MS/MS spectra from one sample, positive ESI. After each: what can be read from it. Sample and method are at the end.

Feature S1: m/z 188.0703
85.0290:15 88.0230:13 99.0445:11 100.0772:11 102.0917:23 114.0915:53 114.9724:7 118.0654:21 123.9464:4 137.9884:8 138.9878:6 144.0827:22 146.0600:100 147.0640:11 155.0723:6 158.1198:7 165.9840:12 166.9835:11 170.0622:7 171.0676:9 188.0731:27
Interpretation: Composition C11H10NO2+; not identified further. Elutes at 70 s.

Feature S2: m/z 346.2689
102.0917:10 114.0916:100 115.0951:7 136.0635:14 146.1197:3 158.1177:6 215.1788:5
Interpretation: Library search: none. Ranked ion formulas (unconfirmed): C17H36N3O4+ (84% of fragment height). Elutes at 71 s.

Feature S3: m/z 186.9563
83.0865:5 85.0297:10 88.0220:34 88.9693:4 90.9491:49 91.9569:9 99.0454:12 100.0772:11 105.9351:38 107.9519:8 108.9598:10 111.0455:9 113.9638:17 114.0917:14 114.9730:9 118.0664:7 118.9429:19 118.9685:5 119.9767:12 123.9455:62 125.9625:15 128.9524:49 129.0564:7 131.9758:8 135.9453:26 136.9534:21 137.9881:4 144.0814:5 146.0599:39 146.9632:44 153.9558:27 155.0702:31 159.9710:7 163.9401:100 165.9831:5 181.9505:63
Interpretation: Likely inorganic or metal-containing ion. Elutes at 72 s.

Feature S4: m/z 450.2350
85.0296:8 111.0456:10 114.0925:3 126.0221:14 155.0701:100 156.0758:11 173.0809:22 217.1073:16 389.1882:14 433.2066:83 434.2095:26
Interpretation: [M+NH4]+ of C20H32O10, probably 1,4,7,14,17,20-hexaoxacyclohexacosane-8,13,21,26-tetrone, O=C1CCCCC(=O)OCCOCCOC(=O)CCCCC(=O)OCCOCCO1. Class: Carboxylic acids and derivatives. Elutes at 73 s.
Candidates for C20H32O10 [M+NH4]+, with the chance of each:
- 1,4,7,14,17,20-hexaoxacyclohexacosane-8,13,21,26-tetrone, O=C1CCCCC(=O)OCCOCCOC(=O)CCCCC(=O)OCCOCCO1 (72%)
- other (28%)
Annotated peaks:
- m/z 433.2066 C20H33O10+ loss of NH3
- m/z 217.1073 C10H17O5+
- m/z 173.0809 C8H13O4+
- m/z 85.0296 C4H5O2+

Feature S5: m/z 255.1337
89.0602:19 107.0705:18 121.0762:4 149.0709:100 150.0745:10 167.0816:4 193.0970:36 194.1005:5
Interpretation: [M+H]+ of C12H18N2O4; a weak lead is Cc1ccc(NC(=O)OCCOCCO)cc1N or something close to it. Class: Benzene and substituted derivatives. Elutes at 73 s.
Candidates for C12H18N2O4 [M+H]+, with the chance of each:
- Cc1ccc(NC(=O)OCCOCCO)cc1N (39%)
- Cc1ccc(N)cc1NC(=O)OCCOCCO (21%)
- Cc1c(N)cccc1NC(=O)OCCOCCO (15%)
- other (25%)
Annotated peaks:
- m/z 193.0970 C10H13N2O2+ loss of C2H6O2
- m/z 167.0816 C8H11N2O2+ loss of C4H8O2
- m/z 149.0709 C8H9N2O+
- m/z 121.0762 C7H9N2+
- m/z 107.0705 C4H11O3+
- m/z 89.0602 C4H9O2+

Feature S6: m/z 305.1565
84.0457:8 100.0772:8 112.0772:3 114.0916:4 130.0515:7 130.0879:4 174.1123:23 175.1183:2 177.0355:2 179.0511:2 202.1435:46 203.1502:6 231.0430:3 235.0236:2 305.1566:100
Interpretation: Ion formula probably C12H26NaO7+. This scan alone may not settle the call. Elutes at 74 s.

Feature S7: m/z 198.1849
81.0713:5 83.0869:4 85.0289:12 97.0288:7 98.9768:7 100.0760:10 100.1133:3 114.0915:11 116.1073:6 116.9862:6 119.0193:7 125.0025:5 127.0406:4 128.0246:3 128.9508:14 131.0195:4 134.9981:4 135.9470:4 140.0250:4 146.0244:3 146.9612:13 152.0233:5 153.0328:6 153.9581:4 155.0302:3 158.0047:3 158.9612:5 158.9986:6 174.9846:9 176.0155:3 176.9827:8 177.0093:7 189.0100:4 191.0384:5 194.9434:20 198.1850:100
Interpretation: Ion formula probably C12H24NO+. Elutes at 75 s.

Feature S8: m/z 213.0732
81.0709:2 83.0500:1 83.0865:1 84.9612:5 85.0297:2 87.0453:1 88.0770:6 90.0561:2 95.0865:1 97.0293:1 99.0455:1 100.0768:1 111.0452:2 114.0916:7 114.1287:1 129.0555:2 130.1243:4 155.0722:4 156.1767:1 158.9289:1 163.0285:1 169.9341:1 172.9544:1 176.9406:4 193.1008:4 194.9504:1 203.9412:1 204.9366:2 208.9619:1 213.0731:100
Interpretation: Ion formula probably C8H14NaO5+. This scan alone may not settle the call. Elutes at 76 s.

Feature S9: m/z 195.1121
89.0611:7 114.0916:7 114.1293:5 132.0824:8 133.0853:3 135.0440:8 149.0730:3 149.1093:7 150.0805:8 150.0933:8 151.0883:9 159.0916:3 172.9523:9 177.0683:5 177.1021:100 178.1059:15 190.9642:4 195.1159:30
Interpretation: Ion formula probably C10H15N2O2+. This ion alone may not settle the call. Elutes at 76 s.
Annotated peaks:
- m/z 177.1021 C10H13N2O+ loss of H2O
- m/z 135.0440 C8H7O2+ loss of C2H8N2
- m/z 114.0916 C6H12NO+ loss of C4H3NO

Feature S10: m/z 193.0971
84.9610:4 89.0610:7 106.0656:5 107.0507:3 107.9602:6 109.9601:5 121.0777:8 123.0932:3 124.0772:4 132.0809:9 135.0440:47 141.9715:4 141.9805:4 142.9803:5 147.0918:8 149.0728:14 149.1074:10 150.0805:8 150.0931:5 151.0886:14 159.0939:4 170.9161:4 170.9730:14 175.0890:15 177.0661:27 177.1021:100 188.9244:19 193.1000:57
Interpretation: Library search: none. Ranked ion formulas (unconfirmed): C10H13N2O2+ (50% of fragment height). If right, neutral C10H12N2O2, [M+H]+. Under C10H13N2O2+: peaks explained: 177.0661 C9H9N2O2+, 149.1074 C9H13N2+, 147.0918 C9H11N2+, 135.0440 C8H7O2+, 132.0809 C9H10N+, 106.0656 C7H8N+. Elutes at 78 s.

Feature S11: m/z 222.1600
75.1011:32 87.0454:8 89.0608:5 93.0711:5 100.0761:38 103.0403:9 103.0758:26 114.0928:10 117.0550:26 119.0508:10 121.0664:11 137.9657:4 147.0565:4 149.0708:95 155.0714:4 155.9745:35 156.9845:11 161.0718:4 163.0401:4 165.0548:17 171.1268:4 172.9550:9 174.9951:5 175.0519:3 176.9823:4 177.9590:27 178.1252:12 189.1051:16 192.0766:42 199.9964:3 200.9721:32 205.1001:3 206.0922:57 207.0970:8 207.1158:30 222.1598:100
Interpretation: Likely formula C12H19N3O ([M+H]+, ion C12H20N3O+). Some main peaks are unassigned, so the spectrum may be mixed. Elutes at 78 s.

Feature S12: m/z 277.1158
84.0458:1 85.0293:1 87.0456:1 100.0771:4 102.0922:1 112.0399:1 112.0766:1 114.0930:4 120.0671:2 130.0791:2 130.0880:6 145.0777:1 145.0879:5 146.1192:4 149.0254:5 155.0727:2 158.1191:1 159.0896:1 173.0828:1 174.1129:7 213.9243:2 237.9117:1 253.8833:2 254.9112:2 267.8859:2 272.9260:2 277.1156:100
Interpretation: Composition C12H18N2NaO4+; not identified further. This ion alone may not settle the call. Elutes at 82 s.

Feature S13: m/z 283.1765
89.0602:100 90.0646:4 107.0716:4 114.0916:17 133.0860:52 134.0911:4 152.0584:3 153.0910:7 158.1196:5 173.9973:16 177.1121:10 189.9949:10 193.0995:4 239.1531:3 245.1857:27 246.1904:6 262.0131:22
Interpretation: [M+H]+ of C12H26O7; a weak lead is Hexaethylene glycol, OCCOCCOCCOCCOCCOCCO or something close to it. Elutes at 84 s.
Candidates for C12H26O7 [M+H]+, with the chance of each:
- Hexaethylene glycol, OCCOCCOCCOCCOCCOCCO (41%)
- other (59%)
Annotated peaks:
- m/z 177.1121 C8H17O4+
- m/z 153.0910 C9H13O2+
- m/z 133.0860 C6H13O3+
- m/z 89.0602 C4H9O2+

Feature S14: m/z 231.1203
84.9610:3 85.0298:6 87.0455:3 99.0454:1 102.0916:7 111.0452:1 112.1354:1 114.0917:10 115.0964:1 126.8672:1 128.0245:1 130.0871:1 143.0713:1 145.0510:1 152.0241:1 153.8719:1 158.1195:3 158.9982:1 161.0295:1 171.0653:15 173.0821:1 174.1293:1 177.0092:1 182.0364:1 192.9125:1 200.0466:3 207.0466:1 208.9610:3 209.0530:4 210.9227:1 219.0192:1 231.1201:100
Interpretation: Ion formula probably C9H20NaO5+. This scan alone may not settle the call. Elutes at 85 s.

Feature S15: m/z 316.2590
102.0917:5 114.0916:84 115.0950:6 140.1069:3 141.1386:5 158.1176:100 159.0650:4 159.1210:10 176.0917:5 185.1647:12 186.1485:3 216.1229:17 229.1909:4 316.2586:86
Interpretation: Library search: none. Ranked ion formulas (unconfirmed): C16H34N3O3+ (77% of fragment height). Elutes at 86 s.

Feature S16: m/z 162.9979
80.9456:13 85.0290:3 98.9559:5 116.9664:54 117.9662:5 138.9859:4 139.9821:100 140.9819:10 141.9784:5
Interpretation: Likely inorganic or metal-containing ion. Elutes at 86 s.

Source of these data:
Organism: Homo sapiens
Instrument: Q Exactive
Preparation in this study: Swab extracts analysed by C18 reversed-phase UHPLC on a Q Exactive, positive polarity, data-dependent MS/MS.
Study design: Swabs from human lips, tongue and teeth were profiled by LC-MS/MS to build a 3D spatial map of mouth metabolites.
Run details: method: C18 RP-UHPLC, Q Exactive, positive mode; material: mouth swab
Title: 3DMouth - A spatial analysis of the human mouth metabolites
